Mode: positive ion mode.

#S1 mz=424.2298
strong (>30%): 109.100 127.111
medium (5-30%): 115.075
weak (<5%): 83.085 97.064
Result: Ion formula probably C22H34NO7+. tR 566 s.
Annotated peaks: m/z 127.111 C8H15O+; m/z 115.075 C6H11O2+; m/z 109.100 C8H13+

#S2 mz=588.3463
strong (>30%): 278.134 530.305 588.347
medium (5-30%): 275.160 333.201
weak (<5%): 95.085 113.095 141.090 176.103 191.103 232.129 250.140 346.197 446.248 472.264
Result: Ion C31H51NNaO8+, likely [M+Na]+ of C31H51NO8; structure open. tR 564 s.
Annotated peaks: m/z 588.347 C31H51NNaO8+ (precursor); m/z 530.305 C28H45NNaO7+ loss of C3H6O; m/z 446.248 C23H37NNaO6+; m/z 333.201 C18H30NaO4+; m/z 278.134 C13H21NNaO4+; m/z 275.160 C15H24NaO3+; m/z 250.140 C12H21NNaO3+; m/z 232.129 C12H19NNaO2+; m/z 191.103 C10H16NaO2+; m/z 176.103 C9H15NNaO+; m/z 113.095 C7H13O+
Structure candidates for C31H51NO8 [M+Na]+, most likely first: CCNC(=O)OC1C=CC(C)C(C(C)=CC=CC(C)CC2OC2C(C)C(O)CC)OC(=O)CC(O)CCC1(C)O (0.07); CCC(O)C(C)C1OC1CC(C)C=CC=C(C)C1OC(=O)CC(O)CCC(C)(O)C(OC(=O)N(C)C)C=CC1C (0.06); CCC(O)C(C)C1OC1CC(C)(O)C=CC=C(C)C1C(C)C=CC(OC(C)=O)C(C)(O)CCC(O)CC(=O)N1C (0.04); not listed (0.83)

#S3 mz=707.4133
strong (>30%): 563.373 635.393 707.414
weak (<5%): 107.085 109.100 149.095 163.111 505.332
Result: Ion C33H64NaO14+, likely [M+Na]+ of C33H64O14; structure open. Another ion of the same compound would help confirm this. tR 558 s.
Annotated peaks: m/z 707.414 C33H64NaO14+ (precursor); m/z 635.393 C30H60NaO12+ loss of C3H4O2; m/z 563.373 C27H56NaO10+

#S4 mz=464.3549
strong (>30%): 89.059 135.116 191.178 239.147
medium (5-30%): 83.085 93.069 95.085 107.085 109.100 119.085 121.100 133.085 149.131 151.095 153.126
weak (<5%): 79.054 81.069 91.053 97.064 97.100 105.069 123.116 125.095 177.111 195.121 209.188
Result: Ion C24H50NO7+, likely [M+NH4]+ of C24H46O7; structure open. A better scan would help confirm this. tR 568 s.
Annotated peaks: m/z 239.147 C10H23O6+; m/z 209.188 C14H25O+; m/z 191.178 C14H23+; m/z 153.126 C10H17O+; m/z 151.095 C6H15O4+; m/z 149.131 C11H17+; m/z 135.116 C10H15+; m/z 121.100 C9H13+; m/z 119.085 C9H11+; m/z 109.100 C8H13+; m/z 107.085 C8H11+; m/z 95.085 C7H11+; m/z 93.069 C7H9+; m/z 83.085 C6H11+

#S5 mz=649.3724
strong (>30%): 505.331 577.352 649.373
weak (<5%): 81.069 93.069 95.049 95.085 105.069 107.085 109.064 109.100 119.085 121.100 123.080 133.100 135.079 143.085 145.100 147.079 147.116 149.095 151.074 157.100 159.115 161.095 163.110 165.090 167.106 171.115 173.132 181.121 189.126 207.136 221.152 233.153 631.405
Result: Ion formula probably C30H58NaO13+. tR 558 s.
Annotated peaks: m/z 649.373 C30H58NaO13+ (precursor); m/z 577.352 C27H54NaO11+ loss of C3H4O2; m/z 505.331 C24H50NaO9+; m/z 221.152 C14H21O2+; m/z 207.136 C13H19O2+; m/z 189.126 C13H17O+; m/z 167.106 C10H15O2+; m/z 163.110 C11H15O+; m/z 151.074 C9H11O2+; m/z 149.095 C10H13O+; m/z 145.100 C11H13+; m/z 123.080 C8H11O+; m/z 121.100 C9H13+; m/z 119.085 C9H11+; m/z 109.100 C8H13+; m/z 109.064 C7H9O+; m/z 107.085 C8H11+; m/z 105.069 C8H9+; m/z 95.049 C6H7O+; m/z 93.069 C7H9+

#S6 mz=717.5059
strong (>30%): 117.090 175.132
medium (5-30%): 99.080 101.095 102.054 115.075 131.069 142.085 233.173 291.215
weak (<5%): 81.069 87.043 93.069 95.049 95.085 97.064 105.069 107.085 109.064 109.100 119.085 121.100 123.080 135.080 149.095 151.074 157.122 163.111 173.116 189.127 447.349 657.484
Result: Fragments with one fitting formula: 142.085 C7H12NO2+, 131.069 C6H11O3+, 117.090 C6H13O2+, 115.075 C6H11O2+, 102.054 C4H8NO2+, 101.095 C6H13O+, 99.080 C6H11O+. tR 562 s.

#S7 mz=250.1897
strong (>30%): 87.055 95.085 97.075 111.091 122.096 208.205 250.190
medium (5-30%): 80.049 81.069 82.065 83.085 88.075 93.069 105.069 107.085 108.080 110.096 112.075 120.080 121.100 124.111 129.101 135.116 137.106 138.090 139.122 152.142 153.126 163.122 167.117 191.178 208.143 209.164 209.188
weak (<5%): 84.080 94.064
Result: Precursor loses C3H6 to 208.143. Fragments with one fitting formula: 167.117 C9H15N2O+, 163.122 C10H15N2+, 153.126 C10H17O+, 152.142 C10H18N+, 139.122 C8H15N2+, 138.090 C8H12NO+, 137.106 C8H13N2+, 135.116 C10H15+, 129.101 C6H13N2O+, 124.111 C8H14N+, 122.096 C8H12N+, 121.100 C9H13+, 120.080 C8H10N+, 112.075 C6H10NO+, 111.091 C6H11N2+, 110.096 C7H12N+, 108.080 C7H10N+, 107.085 C8H11+, 105.069 C8H9+, 97.075 C5H9N2+, 95.085 C7H11+, 93.069 C7H9+, 88.075 C4H10NO+, 87.055 C3H7N2O+, 83.085 C6H11+, 82.065 C5H8N+, 81.069 C6H9+, 80.049 C5H6N+. tR 560 s.

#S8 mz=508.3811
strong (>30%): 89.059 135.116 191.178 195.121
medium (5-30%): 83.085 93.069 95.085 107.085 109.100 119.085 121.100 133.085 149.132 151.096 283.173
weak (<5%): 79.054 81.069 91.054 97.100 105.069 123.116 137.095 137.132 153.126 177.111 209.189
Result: Ion C26H54NO8+, likely [M+NH4]+ of C26H50O8; structure open. tR 569 s.
Annotated peaks: m/z 283.173 C12H27O7+; m/z 195.121 C8H19O5+; m/z 191.178 C14H23+; m/z 177.111 C8H17O4+; m/z 151.096 C6H15O4+; m/z 149.132 C11H17+; m/z 135.116 C10H15+; m/z 133.085 C6H13O3+; m/z 121.100 C9H13+; m/z 119.085 C9H11+; m/z 109.100 C8H13+; m/z 107.085 C8H11+; m/z 95.085 C7H11+; m/z 93.069 C7H9+; m/z 89.059 C4H9O2+; m/z 83.085 C6H11+

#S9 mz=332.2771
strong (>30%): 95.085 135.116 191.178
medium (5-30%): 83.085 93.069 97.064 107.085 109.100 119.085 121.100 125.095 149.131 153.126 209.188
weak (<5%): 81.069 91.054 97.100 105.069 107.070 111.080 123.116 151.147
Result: Ion C18H38NO4+, likely [M+NH4]+ of C18H34O4; structure open. tR 564 s.
Annotated peaks: m/z 153.126 C10H17O+; m/z 149.131 C11H17+; m/z 135.116 C10H15+; m/z 125.095 C8H13O+; m/z 121.100 C9H13+; m/z 119.085 C9H11+; m/z 109.100 C8H13+; m/z 107.085 C8H11+; m/z 107.070 C4H11O3+; m/z 97.064 C6H9O+; m/z 95.085 C7H11+; m/z 93.069 C7H9+; m/z 83.085 C6H11+; m/z 81.069 C6H9+
Structure candidates for C18H34O4 [M+NH4]+, most likely first: CC(C)CC(C)(C#CC(C)(CC(C)C)OCCO)OCCO (0.29); not listed (0.71)

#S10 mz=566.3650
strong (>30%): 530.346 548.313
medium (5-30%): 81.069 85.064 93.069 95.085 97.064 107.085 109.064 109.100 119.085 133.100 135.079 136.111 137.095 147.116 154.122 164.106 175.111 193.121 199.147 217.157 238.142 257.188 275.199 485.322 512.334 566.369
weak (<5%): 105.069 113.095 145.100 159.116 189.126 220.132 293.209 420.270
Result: The ion is C31H52NO8+. tR 562 s.
Annotated peaks: m/z 566.369 C31H52NO8+ (precursor); m/z 512.334 C31H46NO5+ loss of 3 H2O; m/z 485.322 C30H45O5+ loss of CH7NO3; m/z 293.209 C18H29O3+; m/z 275.199 C18H27O2+; m/z 257.188 C18H25O+; m/z 238.142 C13H20NO3+; m/z 220.132 C13H18NO2+; m/z 217.157 C15H21O+; m/z 199.147 C15H19+; m/z 193.121 C12H17O2+; m/z 189.126 C13H17O+; m/z 175.111 C12H15O+; m/z 164.106 C10H14NO+; m/z 159.116 C12H15+; m/z 154.122 C9H16NO+; m/z 147.116 C11H15+; m/z 145.100 C11H13+; m/z 137.095 C9H13O+; m/z 136.111 C9H14N+; m/z 135.079 C9H11O+; m/z 133.100 C10H13+; m/z 119.085 C9H11+; m/z 113.095 C7H13O+; m/z 109.100 C8H13+; m/z 109.064 C7H9O+; m/z 107.085 C8H11+; m/z 105.069 C8H9+; m/z 97.064 C6H9O+; m/z 95.085 C7H11+; m/z 93.069 C7H9+; m/z 85.064 C5H9O+; m/z 81.069 C6H9+

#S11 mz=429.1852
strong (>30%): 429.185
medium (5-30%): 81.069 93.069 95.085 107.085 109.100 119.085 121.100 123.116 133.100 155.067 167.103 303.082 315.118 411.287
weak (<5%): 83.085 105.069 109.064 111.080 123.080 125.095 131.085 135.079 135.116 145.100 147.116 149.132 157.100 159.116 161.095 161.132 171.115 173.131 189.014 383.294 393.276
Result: Ion C22H30NaO7+, likely [M+Na]+ of C22H30O7; structure open. tR 567 s.
Annotated peaks: m/z 429.185 C22H30NaO7+ (precursor); m/z 315.118 C16H20NaO5+; m/z 303.082 C14H16NaO6+; m/z 189.014 C8H6NaO4+; m/z 173.131 C13H17+; m/z 171.115 C13H15+; m/z 167.103 C8H16NaO2+; m/z 161.132 C12H17+; m/z 161.095 C11H13O+; m/z 159.116 C12H15+; m/z 157.100 C12H13+; m/z 155.067 C6H12NaO3+; m/z 149.132 C11H17+; m/z 147.116 C11H15+; m/z 145.100 C11H13+; m/z 135.116 C10H15+; m/z 135.079 C9H11O+; m/z 133.100 C10H13+; m/z 131.085 C10H11+; m/z 125.095 C8H13O+; m/z 123.116 C9H15+; m/z 123.080 C8H11O+; m/z 121.100 C9H13+; m/z 119.085 C9H11+; m/z 111.080 C7H11O+; m/z 109.100 C8H13+; m/z 109.064 C7H9O+; m/z 107.085 C8H11+; m/z 105.069 C8H9+; m/z 95.085 C7H11+; m/z 93.069 C7H9+; m/z 83.085 C6H11+; m/z 81.069 C6H9+

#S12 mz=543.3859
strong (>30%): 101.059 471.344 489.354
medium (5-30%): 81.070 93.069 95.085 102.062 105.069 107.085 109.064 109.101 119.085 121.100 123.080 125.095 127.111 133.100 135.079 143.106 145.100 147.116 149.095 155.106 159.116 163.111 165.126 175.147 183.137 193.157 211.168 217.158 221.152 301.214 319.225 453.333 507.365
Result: Ion C30H55O8+, likely [M+H]+ of C30H54O8; structure open. A better scan would help confirm this. tR 556 s.
Annotated peaks: m/z 507.365 C30H51O6+ loss of 2 H2O; m/z 489.354 C30H49O5+ loss of 3 H2O; m/z 471.344 C30H47O4+ loss of H8O4; m/z 453.333 C30H45O3+ loss of H10O5; m/z 221.152 C14H21O2+; m/z 217.158 C15H21O+; m/z 211.168 C13H23O2+; m/z 193.157 C13H21O+; m/z 183.137 C11H19O2+; m/z 175.147 C13H19+; m/z 165.126 C11H17O+; m/z 163.111 C11H15O+; m/z 159.116 C12H15+; m/z 155.106 C9H15O2+; m/z 149.095 C10H13O+; m/z 147.116 C11H15+; m/z 145.100 C11H13+; m/z 143.106 C8H15O2+; m/z 135.079 C9H11O+; m/z 133.100 C10H13+; m/z 127.111 C8H15O+; m/z 125.095 C8H13O+; m/z 123.080 C8H11O+; m/z 121.100 C9H13+; m/z 119.085 C9H11+; m/z 109.101 C8H13+; m/z 109.064 C7H9O+; m/z 107.085 C8H11+; m/z 105.069 C8H9+; m/z 101.059 C5H9O2+; m/z 95.085 C7H11+; m/z 93.069 C7H9+; m/z 81.070 C6H9+

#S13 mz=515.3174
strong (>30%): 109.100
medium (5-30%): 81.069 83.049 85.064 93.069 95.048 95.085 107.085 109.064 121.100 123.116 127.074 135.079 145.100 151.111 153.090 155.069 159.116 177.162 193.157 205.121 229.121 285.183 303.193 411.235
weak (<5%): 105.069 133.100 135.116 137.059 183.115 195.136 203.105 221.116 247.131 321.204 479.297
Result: Ion formula probably C27H47O9+. Another ion of the same compound would help confirm this. tR 565 s.
Annotated peaks: m/z 479.297 C27H43O7+ loss of 2 H2O; m/z 411.235 C22H35O7+; m/z 321.204 C19H29O4+; m/z 247.131 C15H19O3+; m/z 229.121 C15H17O2+; m/z 221.116 C13H17O3+; m/z 205.121 C13H17O2+; m/z 203.105 C13H15O2+; m/z 195.136 C12H19O2+; m/z 193.157 C13H21O+; m/z 183.115 C14H15+; m/z 177.162 C13H21+; m/z 159.116 C12H15+; m/z 155.069 C8H11O3+; m/z 153.090 C9H13O2+; m/z 151.111 C10H15O+; m/z 145.100 C11H13+; m/z 137.059 C8H9O2+; m/z 135.116 C10H15+; m/z 135.079 C9H11O+; m/z 127.074 C7H11O2+; m/z 123.116 C9H15+; m/z 121.100 C9H13+; m/z 109.100 C8H13+; m/z 109.064 C7H9O+; m/z 107.085 C8H11+; m/z 105.069 C8H9+; m/z 95.085 C7H11+; m/z 95.048 C6H7O+; m/z 93.069 C7H9+; m/z 85.064 C5H9O+; m/z 83.049 C5H7O+; m/z 81.069 C6H9+

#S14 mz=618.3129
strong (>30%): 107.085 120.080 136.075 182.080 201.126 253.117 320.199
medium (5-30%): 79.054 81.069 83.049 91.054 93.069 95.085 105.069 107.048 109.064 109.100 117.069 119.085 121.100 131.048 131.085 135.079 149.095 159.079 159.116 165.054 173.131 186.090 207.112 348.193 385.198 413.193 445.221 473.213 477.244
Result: Candidate ion formulas, none certain: C35H44N3O7+ (96% of fragment height). Fragments with one fitting formula: 173.131 C13H17+, 159.116 C12H15+, 149.095 C10H13O+, 136.075 C8H10NO+, 135.079 C9H11O+, 131.085 C10H11+, 121.100 C9H13+, 120.080 C8H10N+, 119.085 C9H11+, 117.069 C9H9+, 109.100 C8H13+, 109.064 C7H9O+, 107.085 C8H11+, 107.048 C7H7O+, 105.069 C8H9+, 95.085 C7H11+, 93.069 C7H9+, 91.054 C7H7+, 83.049 C5H7O+, 81.069 C6H9+, 79.054 C6H7+. tR 564 s.

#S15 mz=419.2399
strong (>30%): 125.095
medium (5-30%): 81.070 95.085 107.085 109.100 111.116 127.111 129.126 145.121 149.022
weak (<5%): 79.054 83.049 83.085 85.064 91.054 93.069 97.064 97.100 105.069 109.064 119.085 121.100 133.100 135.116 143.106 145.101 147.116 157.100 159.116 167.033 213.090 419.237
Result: Ion formula probably C24H35O6+. tR 559 s.
Annotated peaks: m/z 419.237 C24H35O6+ (precursor); m/z 213.090 C14H13O2+; m/z 149.022 C8H5O3+; m/z 145.121 C8H17O2+; m/z 129.126 C8H17O+; m/z 127.111 C8H15O+; m/z 125.095 C8H13O+; m/z 111.116 C8H15+; m/z 109.100 C8H13+; m/z 107.085 C8H11+; m/z 95.085 C7H11+; m/z 81.070 C6H9+

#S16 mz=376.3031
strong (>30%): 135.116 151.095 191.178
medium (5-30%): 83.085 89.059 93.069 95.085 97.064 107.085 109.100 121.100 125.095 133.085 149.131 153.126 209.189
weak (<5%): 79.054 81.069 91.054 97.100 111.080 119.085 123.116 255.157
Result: Ion C20H42NO5+, likely [M+NH4]+ of C20H38O5; structure open. tR 567 s.
Annotated peaks: m/z 191.178 C14H23+; m/z 153.126 C10H17O+; m/z 151.095 C6H15O4+; m/z 149.131 C11H17+; m/z 135.116 C10H15+; m/z 125.095 C8H13O+; m/z 121.100 C9H13+; m/z 119.085 C9H11+; m/z 109.100 C8H13+; m/z 107.085 C8H11+; m/z 97.064 C6H9O+; m/z 95.085 C7H11+; m/z 93.069 C7H9+; m/z 83.085 C6H11+

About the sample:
Source given for the study: environmental samples
MS platform: Q Exactive
Study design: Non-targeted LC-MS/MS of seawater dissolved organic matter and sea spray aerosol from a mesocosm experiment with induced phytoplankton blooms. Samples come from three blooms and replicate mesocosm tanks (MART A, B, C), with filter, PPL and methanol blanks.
This injection: bloom: 2; time: time point B; setting: BEAST 2018 mesocosm experiment; material: sea spray aerosol
Data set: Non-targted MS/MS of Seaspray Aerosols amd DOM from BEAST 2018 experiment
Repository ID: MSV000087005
